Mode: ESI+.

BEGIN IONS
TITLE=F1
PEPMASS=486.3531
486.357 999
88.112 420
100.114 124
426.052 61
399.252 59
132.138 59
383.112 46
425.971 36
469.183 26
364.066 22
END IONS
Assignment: Low-mass fragments fit 132.138 C7H18NO+, 88.112 C5H14N+. No formula scored well. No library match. It comes off at 2.6 min.

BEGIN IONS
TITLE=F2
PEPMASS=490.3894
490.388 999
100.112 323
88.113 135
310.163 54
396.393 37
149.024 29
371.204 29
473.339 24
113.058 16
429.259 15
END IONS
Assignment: Tentative composition C30H52NO4+. A better scan would help confirm this. (p = 0.88). It comes off at 2.4 min.
Assigned peaks: 88.113: C5H14N+; 100.112: C6H14N+; 149.024: C8H5O3+; 490.388: precursor

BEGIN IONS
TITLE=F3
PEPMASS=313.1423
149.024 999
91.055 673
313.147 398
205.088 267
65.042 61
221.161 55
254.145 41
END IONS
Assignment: [M+H]+ of C19H20O4; probably Benzyl butyl phthalate, CCCCOC(=O)c1ccccc1C(=O)OCc1ccccc1 or a near isomer. Likely class: Benzene and substituted derivatives. A better scan would help confirm this. (p = 0.75). It comes off at 2.6 min.
Structure candidates for C19H20O4 [M+H]+, most likely first: 0.75 Benzyl butyl phthalate, CCCCOC(=O)c1ccccc1C(=O)OCc1ccccc1; 0.25 something else
Assigned peaks: 149.024: C8H5O3+; 313.147: precursor

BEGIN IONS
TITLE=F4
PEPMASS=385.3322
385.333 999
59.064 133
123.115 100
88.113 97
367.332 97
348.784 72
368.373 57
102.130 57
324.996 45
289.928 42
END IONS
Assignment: No formula scored well. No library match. It comes off at 2.8 min.

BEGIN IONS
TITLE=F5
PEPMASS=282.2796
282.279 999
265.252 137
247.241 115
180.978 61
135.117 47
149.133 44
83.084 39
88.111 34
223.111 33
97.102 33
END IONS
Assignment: Probably FA 18:1 amide, C18H35NO, as [M+H]+. (p = 0.76). It comes off at 2.7 min.
Assigned peaks: 88.111: C5H14N+; 97.102: C7H13+; 135.117: C10H15+; 149.133: C11H17+; 247.241: C18H31+; 265.252: C18H33O+; 282.279: precursor

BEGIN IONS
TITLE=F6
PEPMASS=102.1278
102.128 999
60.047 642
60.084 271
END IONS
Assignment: Tentative composition C6H16N+. It comes off at 2.7 min.

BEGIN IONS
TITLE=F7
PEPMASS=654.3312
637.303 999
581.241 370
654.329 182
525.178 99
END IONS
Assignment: Tentative composition C33H54NO8P2+. (p = 0.51). It comes off at 2.6 min.
Structure candidates for C33H50O8P2 [M+NH4]+, most likely first: 0.38 CC(C)(C)c1ccc(OP2(=O)OCC3(CO2)COP(=O)(Oc2ccc(C(C)(C)C)cc2C(C)(C)C)OC3)c(C(C)(C)C)c1; 0.62 something else
Assigned peaks: 525.178: C25H35O8P2+; 581.241: C29H43O8P2+; 637.303: C33H51O8P2+; 654.329: precursor

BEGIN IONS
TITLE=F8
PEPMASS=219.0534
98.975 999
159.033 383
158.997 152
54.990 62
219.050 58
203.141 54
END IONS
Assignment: Likely metal adduct ion. (p = 0.60). It comes off at 2.4 min.

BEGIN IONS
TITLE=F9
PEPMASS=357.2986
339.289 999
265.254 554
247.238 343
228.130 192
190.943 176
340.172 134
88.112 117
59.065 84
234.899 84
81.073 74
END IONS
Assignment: Mass differences fit H2O to 339.289. Low-mass fragments fit 88.112 C5H14N+. No formula scored well. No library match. It comes off at 2.8 min.

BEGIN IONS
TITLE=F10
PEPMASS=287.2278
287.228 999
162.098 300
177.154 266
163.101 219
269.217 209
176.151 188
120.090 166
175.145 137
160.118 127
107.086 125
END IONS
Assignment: No formula scored well. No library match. It comes off at 2.7 min.

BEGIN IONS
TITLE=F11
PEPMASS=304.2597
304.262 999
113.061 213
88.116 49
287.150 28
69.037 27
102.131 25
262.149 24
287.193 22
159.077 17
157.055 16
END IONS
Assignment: The ion is C18H35NNaO+. Another ion of the same compound would help confirm this. It comes off at 2.7 min.

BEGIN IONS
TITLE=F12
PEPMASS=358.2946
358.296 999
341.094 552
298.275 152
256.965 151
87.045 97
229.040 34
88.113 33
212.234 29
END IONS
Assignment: Tentative composition C20H40NO4+. It comes off at 2.8 min.

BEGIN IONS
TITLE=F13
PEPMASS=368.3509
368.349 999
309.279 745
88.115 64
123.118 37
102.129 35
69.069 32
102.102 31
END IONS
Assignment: Mass differences fit C3H9N to 309.279. Candidate ion formulas, none certain: C23H46NO2+ (34% of fragment height). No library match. It comes off at 2.8 min.

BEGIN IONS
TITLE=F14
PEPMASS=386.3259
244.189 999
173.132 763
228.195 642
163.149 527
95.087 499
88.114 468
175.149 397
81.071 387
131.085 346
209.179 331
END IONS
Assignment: Tentative composition C22H44NO4+. A better scan would help confirm this. (p = 0.84). It comes off at 3.0 min.
Assigned peaks: 81.071: C6H9+; 95.087: C7H11+; 131.085: C10H11+; 163.149: C12H19+; 173.132: C13H17+; 175.149: C13H19+; 228.195: C13H26NO2+; 244.189: C13H26NO3+

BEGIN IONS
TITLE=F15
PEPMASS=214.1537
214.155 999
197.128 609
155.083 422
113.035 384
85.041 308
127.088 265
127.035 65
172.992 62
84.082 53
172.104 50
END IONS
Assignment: Tentative composition C10H20N3O2+. A better scan would help confirm this. (p = 0.84). It comes off at 2.7 min.
Assigned peaks: 84.082: C5H10N+; 85.041: C3H5N2O+; 113.035: C4H5N2O2+; 127.088: C6H11N2O+; 197.128: C10H17N2O2+; 214.155: precursor

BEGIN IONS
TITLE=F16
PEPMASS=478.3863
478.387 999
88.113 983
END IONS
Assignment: The ion is C29H52NO4+. A better scan would help confirm this. It comes off at 2.8 min.

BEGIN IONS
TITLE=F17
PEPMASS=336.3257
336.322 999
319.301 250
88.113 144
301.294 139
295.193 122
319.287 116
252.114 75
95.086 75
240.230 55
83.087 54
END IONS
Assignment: Mass differences fit NH3 to 319.301. Low-mass fragments fit 95.086 C7H11+, 88.113 C5H14N+. No formula scored well. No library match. It comes off at 2.7 min.

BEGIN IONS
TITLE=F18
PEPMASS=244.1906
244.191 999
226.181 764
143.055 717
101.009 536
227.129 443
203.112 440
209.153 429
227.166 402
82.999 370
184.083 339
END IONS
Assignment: Tentative composition C13H26NO3+. It comes off at 3.0 min.

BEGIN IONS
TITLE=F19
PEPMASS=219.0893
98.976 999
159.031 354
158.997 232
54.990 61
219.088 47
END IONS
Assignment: Likely metal adduct ion. (p = 0.71). It comes off at 2.8 min.

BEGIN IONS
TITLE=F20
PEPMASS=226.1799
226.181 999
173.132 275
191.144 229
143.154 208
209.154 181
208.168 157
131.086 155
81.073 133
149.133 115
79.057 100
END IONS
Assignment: The ion is C13H24NO2+. A better scan would help confirm this. It comes off at 3.0 min.

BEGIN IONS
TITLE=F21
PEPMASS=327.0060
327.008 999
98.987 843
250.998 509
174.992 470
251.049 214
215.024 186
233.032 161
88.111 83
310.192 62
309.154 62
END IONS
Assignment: Tentative composition C9H19Cl3O4P+. A better scan would help confirm this. It comes off at 2.8 min.

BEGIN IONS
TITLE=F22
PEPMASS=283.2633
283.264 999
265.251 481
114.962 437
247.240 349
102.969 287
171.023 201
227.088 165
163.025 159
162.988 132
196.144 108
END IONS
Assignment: Tentatively the lipid FA 18:1 (C18H34O2, [M+H]+). It comes off at 3.0 min.

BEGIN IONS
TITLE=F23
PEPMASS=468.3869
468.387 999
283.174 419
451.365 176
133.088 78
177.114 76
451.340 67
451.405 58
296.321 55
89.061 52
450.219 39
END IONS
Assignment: Likely formula C24H50O7 ([M+NH4]+, ion C24H54NO7+). A better scan would help confirm this. (p = 0.71). It comes off at 2.8 min.
Structure candidates for C24H50O7 [M+NH4]+, most likely first: 0.25 Hexaethylene glycol monododecyl ether, CCCCCCCCCCCCOCCOCCOCCOCCOCCOCCO; 0.75 something else
Assigned peaks: 283.174: C12H27O7+; 451.365: C24H51O7+; 468.387: precursor

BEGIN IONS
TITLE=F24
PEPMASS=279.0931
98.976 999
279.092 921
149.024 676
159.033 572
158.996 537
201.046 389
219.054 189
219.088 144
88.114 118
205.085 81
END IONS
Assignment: The ion is C18H16OP+. Much of the strong signal is not assigned to this ion. It comes off at 2.7 min.

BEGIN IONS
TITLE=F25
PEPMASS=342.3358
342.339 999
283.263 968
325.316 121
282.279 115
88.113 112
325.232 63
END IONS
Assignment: Mass differences fit C3H9N to 283.263. Candidate ion formulas, none certain: C21H44NO2+ (45% of fragment height). Top candidate: [M+H]+ of C21H43NO2. Assuming C21H44NO2+: fragment formulas: 283.263 C18H35O2+, 282.279 C18H36NO+, 88.113 C5H14N+. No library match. It comes off at 2.7 min.

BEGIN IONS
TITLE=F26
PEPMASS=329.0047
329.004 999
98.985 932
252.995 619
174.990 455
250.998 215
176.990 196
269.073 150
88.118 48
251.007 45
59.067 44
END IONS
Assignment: Candidate ion formulas, none certain: C9H12N2NaO6P2+ (75% of fragment height). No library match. It comes off at 2.4 min.

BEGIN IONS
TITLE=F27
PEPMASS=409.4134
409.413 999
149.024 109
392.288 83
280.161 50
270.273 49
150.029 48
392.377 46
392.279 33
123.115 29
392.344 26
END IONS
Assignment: No formula scored well. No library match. It comes off at 2.8 min.

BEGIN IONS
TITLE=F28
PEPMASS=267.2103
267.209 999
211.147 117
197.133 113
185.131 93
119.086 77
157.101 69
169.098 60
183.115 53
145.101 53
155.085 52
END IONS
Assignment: The ion is C20H27+. It comes off at 2.7 min.

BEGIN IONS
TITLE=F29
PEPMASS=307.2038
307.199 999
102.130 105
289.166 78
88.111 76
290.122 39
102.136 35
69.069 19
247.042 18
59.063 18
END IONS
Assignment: Low-mass fragments fit 88.111 C5H14N+, 69.069 C5H9+. No formula scored well. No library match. It comes off at 2.7 min.

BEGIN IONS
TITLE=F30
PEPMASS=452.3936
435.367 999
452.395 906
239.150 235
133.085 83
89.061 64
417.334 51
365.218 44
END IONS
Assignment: [M+NH4]+ of C24H50O6; a weak lead is CCCCCCCCCCCCCCOCCOCCOCCOCCOCCO or something close to it. A better scan would help confirm this. (p = 0.58). It comes off at 2.6 min.
Structure candidates for C24H50O6 [M+NH4]+, most likely first: 0.58 CCCCCCCCCCCCCCOCCOCCOCCOCCOCCO; 0.42 something else
Assigned peaks: 239.150: C10H23O6+; 435.367: C24H51O6+; 452.395: precursor

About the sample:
Run type: pooled QC
Dataset: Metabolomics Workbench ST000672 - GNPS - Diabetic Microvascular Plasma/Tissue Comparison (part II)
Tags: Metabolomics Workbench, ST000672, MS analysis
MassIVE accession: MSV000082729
